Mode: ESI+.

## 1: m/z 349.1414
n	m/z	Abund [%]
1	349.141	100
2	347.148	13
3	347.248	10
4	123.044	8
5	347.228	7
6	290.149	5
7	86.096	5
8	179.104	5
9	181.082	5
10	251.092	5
Small ions: 123.044 C7H7O2+, 86.096 C5H12N+. Commonly read as 86.096 (leucine or isoleucine immonium), though other structures fit. It comes off at 830 s.

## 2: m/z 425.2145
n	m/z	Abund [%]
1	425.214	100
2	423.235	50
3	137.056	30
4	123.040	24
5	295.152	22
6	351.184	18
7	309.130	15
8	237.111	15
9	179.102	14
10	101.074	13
Best ion formula, uncertain: C20H34NaO8+. This spectrum alone may not be enough to confirm it. It comes off at 830 s.

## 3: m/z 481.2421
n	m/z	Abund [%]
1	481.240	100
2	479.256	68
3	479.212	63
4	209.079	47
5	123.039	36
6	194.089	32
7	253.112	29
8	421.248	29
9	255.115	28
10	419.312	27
No confident match or formula. It comes off at 831 s.

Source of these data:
Source: Citrus sinensis
MS platform: maXis 4G
Preparation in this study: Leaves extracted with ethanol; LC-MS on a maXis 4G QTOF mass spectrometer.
Extract: ethanol
Method: maXis 4G LC-MS
Material: leaf
Study: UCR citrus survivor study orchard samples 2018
